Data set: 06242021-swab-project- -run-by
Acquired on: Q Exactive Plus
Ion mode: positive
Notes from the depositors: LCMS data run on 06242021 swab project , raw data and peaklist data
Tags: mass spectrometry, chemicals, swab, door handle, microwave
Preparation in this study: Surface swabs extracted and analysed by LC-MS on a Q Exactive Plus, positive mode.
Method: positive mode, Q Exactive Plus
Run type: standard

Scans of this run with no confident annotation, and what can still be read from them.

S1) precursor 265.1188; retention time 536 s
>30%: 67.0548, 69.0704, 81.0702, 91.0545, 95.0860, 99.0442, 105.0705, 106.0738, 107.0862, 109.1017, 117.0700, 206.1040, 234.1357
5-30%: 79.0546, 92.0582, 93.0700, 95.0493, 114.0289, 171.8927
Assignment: Best ion formula, uncertain: C13H17N2O4+. Confidence 0.53.
Peak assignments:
67.0548 C5H7+
69.0704 C5H9+
79.0546 C6H7+
81.0702 C6H9+
91.0545 C7H7+
93.0700 C7H9+
95.0493 C6H7O+
95.0860 C7H11+
99.0442 C5H7O2+
105.0705 C8H9+
107.0862 C8H11+
109.1017 C8H13+
117.0700 C9H9+

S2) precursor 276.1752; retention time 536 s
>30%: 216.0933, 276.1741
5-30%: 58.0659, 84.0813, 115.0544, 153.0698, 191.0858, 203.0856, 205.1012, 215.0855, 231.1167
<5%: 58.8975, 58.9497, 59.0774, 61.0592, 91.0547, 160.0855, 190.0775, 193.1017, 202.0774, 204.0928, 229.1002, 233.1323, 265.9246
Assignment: Likely cyclobenzaprine, CN(C)CCC=C1c2ccccc2C=Cc2ccccc21 (C20H21N, [M+H]+). Likely class: Dibenzocycloheptenes. Confidence 0.76.
Peak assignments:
58.0659 C3H8N+ dimethyliminium
84.0813 C5H10N+
91.0547 C7H7+ benzyl/tropylium
115.0544 C9H7+
153.0698 C12H9+
191.0858 C15H11+ (loss of C5H11N)
193.1017 C15H13+ (loss of C5H9N)
203.0856 C16H11+ from *C=C1c2ccccc2C=Cc2ccccc21
205.1012 C16H13+ from *C=C1c2ccccc2C=Cc2ccccc21
216.0933 C17H12+•
231.1167 C18H15+ (loss of C2H7N)
233.1323 C18H17+ (loss of C2H5N)
276.1741 C20H22N+ precursor
Possible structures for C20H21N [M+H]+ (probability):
cyclobenzaprine, CN(C)CCC=C1c2ccccc2C=Cc2ccccc21: 0.76
something else: 0.24

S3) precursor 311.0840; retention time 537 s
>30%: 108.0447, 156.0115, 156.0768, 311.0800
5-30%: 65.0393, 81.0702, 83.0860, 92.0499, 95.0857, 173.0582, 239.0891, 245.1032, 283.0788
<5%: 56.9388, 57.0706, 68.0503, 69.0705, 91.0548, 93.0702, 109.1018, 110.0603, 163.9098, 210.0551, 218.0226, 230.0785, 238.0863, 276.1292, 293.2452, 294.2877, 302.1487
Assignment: [M+H]+ of C12H14N4O4S; a weak lead is Sulfadimethoxine, COc1cc(NS(=O)(=O)c2ccc(N)cc2)nc(OC)n1 or something close to it. Confidence 0.68.
Peak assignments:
57.0706 C4H9+
65.0393 C5H5+
69.0705 C5H9+
81.0702 C6H9+
83.0860 C6H11+
91.0548 C7H7+
92.0499 C6H6N+
93.0702 C7H9+
95.0857 C7H11+
108.0447 C6H6NO+
110.0603 C6H8NO+
156.0115 C6H6NO2S+
156.0768 C6H10N3O2+
218.0226 C6H8N3O4S+ (loss of C6H7N)
245.1032 C12H13N4O2+ (loss of H2O2S)
311.0800 C12H15N4O4S+ precursor
Possible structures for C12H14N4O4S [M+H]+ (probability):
Sulfadimethoxine, COc1cc(NS(=O)(=O)c2ccc(N)cc2)nc(OC)n1: 0.44
Sulfadoxine, COc1ncnc(NS(=O)(=O)c2ccc(N)cc2)c1OC: 0.16
sulphamoprine, COc1cc(OC)nc(NS(=O)(=O)c2ccc(N)cc2)n1: 0.07
something else: 0.33

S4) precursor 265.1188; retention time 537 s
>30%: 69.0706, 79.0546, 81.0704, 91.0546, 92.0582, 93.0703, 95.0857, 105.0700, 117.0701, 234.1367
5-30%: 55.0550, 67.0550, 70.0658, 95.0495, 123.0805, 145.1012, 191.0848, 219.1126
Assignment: Best ion formula, uncertain: C13H17N2O4+. Confidence 0.53.
Peak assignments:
55.0550 C4H7+
67.0550 C5H7+
69.0706 C5H9+
70.0658 C4H8N+
79.0546 C6H7+
81.0704 C6H9+
91.0546 C7H7+
93.0703 C7H9+
95.0495 C6H7O+
95.0857 C7H11+
105.0700 C8H9+
117.0701 C9H9+
123.0805 C8H11O+
145.1012 C11H13+
219.1126 C12H15N2O2+ (loss of CH2O2)

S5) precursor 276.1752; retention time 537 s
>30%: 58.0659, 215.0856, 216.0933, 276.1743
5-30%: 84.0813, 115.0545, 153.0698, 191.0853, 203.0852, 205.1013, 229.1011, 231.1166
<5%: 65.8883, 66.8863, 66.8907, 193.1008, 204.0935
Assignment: Likely cyclobenzaprine, CN(C)CCC=C1c2ccccc2C=Cc2ccccc21 (C20H21N, [M+H]+). Likely class: Dibenzocycloheptenes. Confidence 0.76.
Peak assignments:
58.0659 C3H8N+ dimethyliminium
84.0813 C5H10N+
115.0545 C9H7+
153.0698 C12H9+
191.0853 C15H11+ (loss of C5H11N)
193.1008 C15H13+ (loss of C5H9N)
203.0852 C16H11+ from *C=C1c2ccccc2C=Cc2ccccc21
205.1013 C16H13+ from *C=C1c2ccccc2C=Cc2ccccc21
216.0933 C17H12+•
231.1166 C18H15+ (loss of C2H7N)
276.1743 C20H22N+ precursor
Possible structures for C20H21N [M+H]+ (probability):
cyclobenzaprine, CN(C)CCC=C1c2ccccc2C=Cc2ccccc21: 0.76
something else: 0.24

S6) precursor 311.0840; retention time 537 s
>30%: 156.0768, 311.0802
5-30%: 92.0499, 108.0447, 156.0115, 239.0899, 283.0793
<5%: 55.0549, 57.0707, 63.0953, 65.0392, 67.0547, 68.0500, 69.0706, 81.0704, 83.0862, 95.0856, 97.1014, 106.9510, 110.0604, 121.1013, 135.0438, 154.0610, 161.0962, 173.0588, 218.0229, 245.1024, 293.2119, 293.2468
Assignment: [M+H]+ of C12H14N4O4S; a weak lead is Sulfadimethoxine, COc1cc(NS(=O)(=O)c2ccc(N)cc2)nc(OC)n1 or something close to it. Confidence 0.68.
Peak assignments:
55.0549 C4H7+
57.0707 C4H9+
65.0392 C5H5+
67.0547 C5H7+
68.0500 C4H6N+
69.0706 C5H9+
81.0704 C6H9+
83.0862 C6H11+
92.0499 C6H6N+
95.0856 C7H11+
108.0447 C6H6NO+
110.0604 C6H8NO+
121.1013 C9H13+
135.0438 C8H7O2+
154.0610 C6H8N3O2+
156.0115 C6H6NO2S+
156.0768 C6H10N3O2+
173.0588 C9H7N3O+•
218.0229 C6H8N3O4S+ (loss of C6H7N)
239.0899 C10H13N3O4+•
311.0802 C12H15N4O4S+ precursor
Possible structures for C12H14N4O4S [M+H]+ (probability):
Sulfadimethoxine, COc1cc(NS(=O)(=O)c2ccc(N)cc2)nc(OC)n1: 0.44
Sulfadoxine, COc1ncnc(NS(=O)(=O)c2ccc(N)cc2)c1OC: 0.16
sulphamoprine, COc1cc(OC)nc(NS(=O)(=O)c2ccc(N)cc2)n1: 0.07
something else: 0.33

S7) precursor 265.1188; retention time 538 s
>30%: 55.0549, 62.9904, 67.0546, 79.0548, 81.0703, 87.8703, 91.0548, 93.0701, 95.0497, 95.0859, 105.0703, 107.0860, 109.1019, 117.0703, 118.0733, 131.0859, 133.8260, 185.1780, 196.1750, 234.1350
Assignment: Best ion formula, uncertain: C13H17N2O4+. Confidence 0.53.
Peak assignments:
55.0549 C4H7+
67.0546 C5H7+
79.0548 C6H7+
81.0703 C6H9+
91.0548 C7H7+
93.0701 C7H9+
95.0497 C6H7O+
95.0859 C7H11+
105.0703 C8H9+
107.0860 C8H11+
109.1019 C8H13+
117.0703 C9H9+
131.0859 C10H11+

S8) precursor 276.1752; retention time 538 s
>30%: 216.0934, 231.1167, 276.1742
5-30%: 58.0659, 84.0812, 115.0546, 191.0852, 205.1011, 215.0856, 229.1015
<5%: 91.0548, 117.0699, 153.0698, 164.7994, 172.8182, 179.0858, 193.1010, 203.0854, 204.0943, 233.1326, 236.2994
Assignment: Likely cyclobenzaprine, CN(C)CCC=C1c2ccccc2C=Cc2ccccc21 (C20H21N, [M+H]+). Likely class: Dibenzocycloheptenes. Confidence 0.76.
Peak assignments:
58.0659 C3H8N+ dimethyliminium
84.0812 C5H10N+
91.0548 C7H7+ benzyl/tropylium
115.0546 C9H7+
117.0699 C9H9+
153.0698 C12H9+
179.0858 C14H11+ (loss of C6H11N)
191.0852 C15H11+ (loss of C5H11N)
193.1010 C15H13+ (loss of C5H9N)
203.0854 C16H11+ from *C=C1c2ccccc2C=Cc2ccccc21
205.1011 C16H13+ from *C=C1c2ccccc2C=Cc2ccccc21
216.0934 C17H12+•
231.1167 C18H15+ (loss of C2H7N)
233.1326 C18H17+ (loss of C2H5N)
276.1742 C20H22N+ precursor
Possible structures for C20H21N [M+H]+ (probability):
cyclobenzaprine, CN(C)CCC=C1c2ccccc2C=Cc2ccccc21: 0.76
something else: 0.24

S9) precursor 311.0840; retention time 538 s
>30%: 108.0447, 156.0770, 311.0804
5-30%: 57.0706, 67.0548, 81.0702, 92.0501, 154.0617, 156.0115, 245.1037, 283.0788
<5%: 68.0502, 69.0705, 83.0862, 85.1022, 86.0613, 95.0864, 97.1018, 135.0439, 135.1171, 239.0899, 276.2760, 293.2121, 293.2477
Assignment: [M+H]+ of C12H14N4O4S; a weak lead is Sulfadimethoxine, COc1cc(NS(=O)(=O)c2ccc(N)cc2)nc(OC)n1 or something close to it. Confidence 0.67.
Peak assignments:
57.0706 C4H9+
67.0548 C5H7+
68.0502 C4H6N+
69.0705 C5H9+
81.0702 C6H9+
83.0862 C6H11+
92.0501 C6H6N+
95.0864 C7H11+
108.0447 C6H6NO+
135.0439 C8H7O2+
135.1171 C10H15+
154.0617 C6H8N3O2+
156.0115 C6H6NO2S+
156.0770 C6H10N3O2+
245.1037 C12H13N4O2+ (loss of H2O2S)
311.0804 C12H15N4O4S+ precursor
Possible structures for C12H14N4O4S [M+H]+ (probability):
Sulfadimethoxine, COc1cc(NS(=O)(=O)c2ccc(N)cc2)nc(OC)n1: 0.43
Sulfadoxine, COc1ncnc(NS(=O)(=O)c2ccc(N)cc2)c1OC: 0.16
sulphamoprine, COc1cc(OC)nc(NS(=O)(=O)c2ccc(N)cc2)n1: 0.07
something else: 0.34

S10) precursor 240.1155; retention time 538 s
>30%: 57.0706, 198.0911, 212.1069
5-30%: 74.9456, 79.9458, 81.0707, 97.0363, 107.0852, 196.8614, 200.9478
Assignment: Best ion formula, uncertain: C13H19ClNO+. This scan alone may not settle the call.

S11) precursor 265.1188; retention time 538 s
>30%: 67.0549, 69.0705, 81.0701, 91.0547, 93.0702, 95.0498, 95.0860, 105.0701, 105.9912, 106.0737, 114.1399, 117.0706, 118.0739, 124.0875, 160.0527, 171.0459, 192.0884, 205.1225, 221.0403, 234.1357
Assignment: Ion C13H17N2O4+, likely [M+H]+ of C13H16N2O4; structure open. This scan alone may not settle the call. Confidence 0.75.
Peak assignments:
67.0549 C5H7+
69.0705 C5H9+
81.0701 C6H9+
91.0547 C7H7+
93.0702 C7H9+
95.0498 C6H7O+
95.0860 C7H11+
105.0701 C8H9+
117.0706 C9H9+
160.0527 C10H8O2+•

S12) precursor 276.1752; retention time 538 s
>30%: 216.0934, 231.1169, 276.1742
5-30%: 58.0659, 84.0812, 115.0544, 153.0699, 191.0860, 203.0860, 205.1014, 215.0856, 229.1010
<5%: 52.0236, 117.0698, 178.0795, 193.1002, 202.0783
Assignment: Likely cyclobenzaprine, CN(C)CCC=C1c2ccccc2C=Cc2ccccc21 (C20H21N, [M+H]+). Likely class: Dibenzocycloheptenes. Confidence 0.76.
Peak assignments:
58.0659 C3H8N+ dimethyliminium
84.0812 C5H10N+
115.0544 C9H7+
117.0698 C9H9+
153.0699 C12H9+
191.0860 C15H11+ (loss of C5H11N)
203.0860 C16H11+ from *C=C1c2ccccc2C=Cc2ccccc21
205.1014 C16H13+ from *C=C1c2ccccc2C=Cc2ccccc21
216.0934 C17H12+•
231.1169 C18H15+ (loss of C2H7N)
276.1742 C20H22N+ precursor
Possible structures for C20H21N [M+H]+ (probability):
cyclobenzaprine, CN(C)CCC=C1c2ccccc2C=Cc2ccccc21: 0.76
something else: 0.24

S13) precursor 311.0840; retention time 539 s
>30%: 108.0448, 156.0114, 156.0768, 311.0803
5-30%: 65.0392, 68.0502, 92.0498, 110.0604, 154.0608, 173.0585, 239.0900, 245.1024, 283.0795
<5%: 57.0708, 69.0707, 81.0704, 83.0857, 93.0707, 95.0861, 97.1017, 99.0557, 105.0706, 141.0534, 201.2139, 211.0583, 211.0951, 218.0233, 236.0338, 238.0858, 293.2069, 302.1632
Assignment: [M+H]+ of C12H14N4O4S; a weak lead is Sulfadimethoxine, COc1cc(NS(=O)(=O)c2ccc(N)cc2)nc(OC)n1 or something close to it. Confidence 0.70.
Peak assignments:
57.0708 C4H9+
65.0392 C5H5+
68.0502 C4H6N+
69.0707 C5H9+
81.0704 C6H9+
83.0857 C6H11+
92.0498 C6H6N+
95.0861 C7H11+
99.0557 C4H7N2O+
108.0448 C6H6NO+
110.0604 C6H8NO+
154.0608 C6H8N3O2+
156.0114 C6H6NO2S+
156.0768 C6H10N3O2+
173.0585 C9H7N3O+•
218.0233 C6H8N3O4S+ (loss of C6H7N)
239.0900 C10H13N3O4+•
311.0803 C12H15N4O4S+ precursor
Possible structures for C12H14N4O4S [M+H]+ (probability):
Sulfadimethoxine, COc1cc(NS(=O)(=O)c2ccc(N)cc2)nc(OC)n1: 0.45
Sulfadoxine, COc1ncnc(NS(=O)(=O)c2ccc(N)cc2)c1OC: 0.16
sulphamoprine, COc1cc(OC)nc(NS(=O)(=O)c2ccc(N)cc2)n1: 0.07
something else: 0.32

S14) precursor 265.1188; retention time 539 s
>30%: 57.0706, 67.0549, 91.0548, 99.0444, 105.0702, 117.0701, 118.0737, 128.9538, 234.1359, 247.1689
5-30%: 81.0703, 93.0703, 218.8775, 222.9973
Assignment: Ion C13H17N2O4+, likely [M+H]+ of C13H16N2O4; structure open. This scan alone may not settle the call. Confidence 0.75.
Peak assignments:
57.0706 C4H9+
67.0549 C5H7+
81.0703 C6H9+
91.0548 C7H7+
93.0703 C7H9+
99.0444 C5H7O2+
105.0702 C8H9+
117.0701 C9H9+

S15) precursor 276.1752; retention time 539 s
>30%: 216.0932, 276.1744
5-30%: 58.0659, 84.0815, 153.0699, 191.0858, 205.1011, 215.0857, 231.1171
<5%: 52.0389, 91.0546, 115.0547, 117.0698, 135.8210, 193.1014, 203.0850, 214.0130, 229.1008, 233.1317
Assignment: Likely cyclobenzaprine, CN(C)CCC=C1c2ccccc2C=Cc2ccccc21 (C20H21N, [M+H]+). Likely class: Dibenzocycloheptenes. Confidence 0.76.
Peak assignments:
58.0659 C3H8N+ dimethyliminium
84.0815 C5H10N+
91.0546 C7H7+ benzyl/tropylium
115.0547 C9H7+
117.0698 C9H9+
153.0699 C12H9+
191.0858 C15H11+ (loss of C5H11N)
193.1014 C15H13+ (loss of C5H9N)
203.0850 C16H11+ from *C=C1c2ccccc2C=Cc2ccccc21
205.1011 C16H13+ from *C=C1c2ccccc2C=Cc2ccccc21
216.0932 C17H12+•
231.1171 C18H15+ (loss of C2H7N)
233.1317 C18H17+ (loss of C2H5N)
276.1744 C20H22N+ precursor
Possible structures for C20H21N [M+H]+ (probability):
cyclobenzaprine, CN(C)CCC=C1c2ccccc2C=Cc2ccccc21: 0.76
something else: 0.24
